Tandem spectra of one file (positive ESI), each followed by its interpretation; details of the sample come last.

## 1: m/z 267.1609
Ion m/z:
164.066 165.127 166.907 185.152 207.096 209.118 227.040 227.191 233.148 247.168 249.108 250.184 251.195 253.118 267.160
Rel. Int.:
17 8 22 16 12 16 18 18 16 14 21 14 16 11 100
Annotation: Ion formula probably C15H23O4+. A better scan would help confirm this. Much of the strong signal is not assigned to this ion. RT = 66 s

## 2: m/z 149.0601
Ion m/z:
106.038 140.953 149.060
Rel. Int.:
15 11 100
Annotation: Ion formula probably C9H9O2+. Possibly formed in the source. RT = 91 s

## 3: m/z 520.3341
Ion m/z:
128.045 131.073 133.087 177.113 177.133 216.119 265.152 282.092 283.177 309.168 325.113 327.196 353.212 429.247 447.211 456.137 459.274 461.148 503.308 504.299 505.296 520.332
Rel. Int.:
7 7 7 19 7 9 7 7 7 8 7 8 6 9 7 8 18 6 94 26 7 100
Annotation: Likely undecaethylene glycol, OCCOCCOCCOCCOCCOCCOCCOCCOCCOCCOCCO (C22H46O12, [M+NH4]+). A better scan would help confirm this. RT = 131 s.
Candidates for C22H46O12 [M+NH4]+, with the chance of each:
- 77% undecaethylene glycol, OCCOCCOCCOCCOCCOCCOCCOCCOCCOCCOCCO
- 23% something else
Peak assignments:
- 133.087: C6H13O3+ from *CCOCCOCCO
- 177.113: C8H17O4+ from *CCOCCOCCOCCO
- 283.177: C12H27O7+ from *OCCOCCOCCOCCOCCOCCO
- 503.308: C22H47O12+ (NH3 lost)
- 520.332: C22H50NO12+ precursor

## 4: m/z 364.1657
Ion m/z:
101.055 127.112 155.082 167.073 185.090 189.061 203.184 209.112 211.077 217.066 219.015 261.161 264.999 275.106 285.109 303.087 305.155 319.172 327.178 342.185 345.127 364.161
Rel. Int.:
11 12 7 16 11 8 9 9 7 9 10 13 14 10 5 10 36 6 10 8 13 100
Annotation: Ion formula probably C21H22N3O3+. A better scan would help confirm this. RT = 135 s

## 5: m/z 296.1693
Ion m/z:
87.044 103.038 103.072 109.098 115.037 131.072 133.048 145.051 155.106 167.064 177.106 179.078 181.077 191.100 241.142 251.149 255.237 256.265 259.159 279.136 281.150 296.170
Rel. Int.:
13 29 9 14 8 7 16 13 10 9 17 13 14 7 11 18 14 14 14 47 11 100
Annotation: Mass differences fit CH3NO to 251.149. Low-mass fragments fit 87.044 C4H7O2+. RT = 144 s

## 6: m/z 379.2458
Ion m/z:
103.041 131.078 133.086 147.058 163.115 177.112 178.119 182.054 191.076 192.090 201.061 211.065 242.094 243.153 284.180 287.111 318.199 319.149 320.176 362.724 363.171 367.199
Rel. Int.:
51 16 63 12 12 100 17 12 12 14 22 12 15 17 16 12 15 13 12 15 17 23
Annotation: Mass differences fit C3H9N to 320.176. RT = 189 s

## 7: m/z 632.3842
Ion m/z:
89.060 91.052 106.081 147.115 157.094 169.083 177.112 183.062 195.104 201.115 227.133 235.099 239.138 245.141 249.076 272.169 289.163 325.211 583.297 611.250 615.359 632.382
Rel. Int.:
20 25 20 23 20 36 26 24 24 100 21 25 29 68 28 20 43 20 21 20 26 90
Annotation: Mass differences fit NH3 to 615.359. Low-mass fragments fit 89.060 C4H9O2+. Possible markers: 89.060 (polyethylene glycol unit). RT = 221 s

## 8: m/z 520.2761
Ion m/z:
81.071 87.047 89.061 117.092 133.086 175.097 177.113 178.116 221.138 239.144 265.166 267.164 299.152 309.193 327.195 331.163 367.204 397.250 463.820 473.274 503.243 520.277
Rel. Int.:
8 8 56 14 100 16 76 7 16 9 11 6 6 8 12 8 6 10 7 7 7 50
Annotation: Low-mass fragments fit 89.061 C4H9O2+, 81.071 C6H9+. Possible markers: 89.061 (polyethylene glycol unit). RT = 227 s

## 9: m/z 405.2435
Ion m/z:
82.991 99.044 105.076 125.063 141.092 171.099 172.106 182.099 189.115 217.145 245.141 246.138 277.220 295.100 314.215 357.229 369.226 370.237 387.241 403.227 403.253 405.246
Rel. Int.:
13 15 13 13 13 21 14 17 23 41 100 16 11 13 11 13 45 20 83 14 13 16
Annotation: Ion formula probably C21H35F2O5+. A better scan would help confirm this. RT = 246 s

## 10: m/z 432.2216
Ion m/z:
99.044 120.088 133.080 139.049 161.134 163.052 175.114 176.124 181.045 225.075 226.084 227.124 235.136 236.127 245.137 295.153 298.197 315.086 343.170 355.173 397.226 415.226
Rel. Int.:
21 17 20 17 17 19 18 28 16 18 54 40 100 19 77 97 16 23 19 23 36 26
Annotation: Ion formula probably C20H34NO9+. This ion alone may not settle the call. RT = 255 s

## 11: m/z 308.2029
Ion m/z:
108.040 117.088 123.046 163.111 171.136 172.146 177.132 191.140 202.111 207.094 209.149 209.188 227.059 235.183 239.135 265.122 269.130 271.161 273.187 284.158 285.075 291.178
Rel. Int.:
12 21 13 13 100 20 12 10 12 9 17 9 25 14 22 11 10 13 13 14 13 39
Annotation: Mass differences fit NH3 to 291.178. RT = 291 s

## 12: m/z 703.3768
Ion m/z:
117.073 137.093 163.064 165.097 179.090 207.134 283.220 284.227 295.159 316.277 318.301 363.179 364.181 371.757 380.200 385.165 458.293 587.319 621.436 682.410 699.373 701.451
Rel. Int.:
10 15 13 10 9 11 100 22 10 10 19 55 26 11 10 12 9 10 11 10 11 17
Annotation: Ion formula probably C30H64NaO12S2+. A better scan would help confirm this. Much of the strong signal is not assigned to this ion. RT = 323 s

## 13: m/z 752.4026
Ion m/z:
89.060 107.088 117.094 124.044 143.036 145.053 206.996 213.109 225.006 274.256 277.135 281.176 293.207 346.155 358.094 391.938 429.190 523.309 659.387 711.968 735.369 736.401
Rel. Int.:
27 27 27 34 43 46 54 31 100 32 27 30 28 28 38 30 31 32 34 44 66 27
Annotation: Low-mass fragments fit 89.060 C4H9O2+. Possible markers: 89.060 (polyethylene glycol unit). RT = 324 s

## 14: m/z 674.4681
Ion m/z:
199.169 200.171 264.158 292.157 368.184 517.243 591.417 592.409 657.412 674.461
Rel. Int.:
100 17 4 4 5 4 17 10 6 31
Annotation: Ion formula probably C32H68NO13+. This ion alone may not settle the call. RT = 342 s.
Peak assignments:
- 199.169: C12H23O2+
- 292.157: C16H22NO4+
- 591.417: C31H59O10+ (CH9NO3 lost)
- 592.409: C30H58NO10+ (C2H10O3 lost)

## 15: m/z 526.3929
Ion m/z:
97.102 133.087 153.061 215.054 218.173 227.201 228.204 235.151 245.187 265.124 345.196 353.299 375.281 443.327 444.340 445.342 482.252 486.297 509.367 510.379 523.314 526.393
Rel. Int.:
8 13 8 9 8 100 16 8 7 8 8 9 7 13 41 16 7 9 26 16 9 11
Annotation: Tentatively CCCCCCCCCCCC(=O)OCCOCCOCCOCCOCCOCCOCCO or a related isomer (C26H52O9, [M+NH4]+). A better scan would help confirm this. RT = 382 s.
Candidates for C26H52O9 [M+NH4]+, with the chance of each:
- 67% CCCCCCCCCCCC(=O)OCCOCCOCCOCCOCCOCCOCCO
- 33% something else
Peak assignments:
- 97.102: C7H13+
- 133.087: C6H13O3+
- 215.054: C9H11O6+
- 227.201: C14H27O2+
- 235.151: C18H19+
- 509.367: C26H53O9+ (NH3 lost)
- 526.393: C26H56NO9+ precursor

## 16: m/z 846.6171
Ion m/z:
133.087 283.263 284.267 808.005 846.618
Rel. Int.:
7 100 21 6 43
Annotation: Likely CCCCCCCCCCCCCCCC(=O)OCCOCCOCCOCCOCCOCCOCCOCCOCCOCCOCCOCCOCCO or a close isomer (C42H84O15, [M+NH4]+). Likely class: Fatty Acyls. RT = 450 s.
Candidates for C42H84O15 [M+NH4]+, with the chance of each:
- 73% CCCCCCCCCCCCCCCC(=O)OCCOCCOCCOCCOCCOCCOCCOCCOCCOCCOCCOCCOCCO
- 27% something else
Peak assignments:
- 133.087: C6H13O3+
- 283.263: C18H35O2+
- 846.618: C42H88NO15+ precursor

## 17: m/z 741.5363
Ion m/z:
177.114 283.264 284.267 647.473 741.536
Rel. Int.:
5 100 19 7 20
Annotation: Likely CCCCCCCCCCCCCCCC(=O)OCCOCCOCCOCCOCCOCCOCCOCCOCCOCCOCCO or a close isomer (C38H76O13, [M+H]+). RT = 453 s.
Candidates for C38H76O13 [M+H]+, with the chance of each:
- 72% CCCCCCCCCCCCCCCC(=O)OCCOCCOCCOCCOCCOCCOCCOCCOCCOCCOCCO
- 28% something else
Peak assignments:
- 283.264: C18H35O2+
- 647.473: C35H67O10+ (C3H10O3 lost)
- 741.536: C38H77O13+ precursor

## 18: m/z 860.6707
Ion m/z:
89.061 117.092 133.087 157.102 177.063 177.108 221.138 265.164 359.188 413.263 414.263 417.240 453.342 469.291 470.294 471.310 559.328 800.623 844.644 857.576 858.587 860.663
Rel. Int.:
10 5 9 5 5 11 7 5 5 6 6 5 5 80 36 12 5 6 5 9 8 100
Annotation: Low-mass fragments fit 157.102 C12H13+, 117.092 C6H13O2+, 89.061 C4H9O2+. RT = 505 s

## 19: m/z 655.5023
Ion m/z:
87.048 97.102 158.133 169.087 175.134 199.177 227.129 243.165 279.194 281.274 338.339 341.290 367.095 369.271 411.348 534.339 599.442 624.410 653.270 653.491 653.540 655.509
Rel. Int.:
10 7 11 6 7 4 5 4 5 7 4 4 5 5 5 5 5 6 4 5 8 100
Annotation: Mass differences fit C4H8 to 599.442. Low-mass fragments fit 97.102 C7H13+. RT = 575 s

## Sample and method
Organism or sample type: Homo sapiens
Acquired on: maXis
Preparation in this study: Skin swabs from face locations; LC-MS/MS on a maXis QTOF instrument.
Time: day 1, 24 hours after first use
Material: facial skin swab
Treatment: Colgate facial cleanser
Dataset: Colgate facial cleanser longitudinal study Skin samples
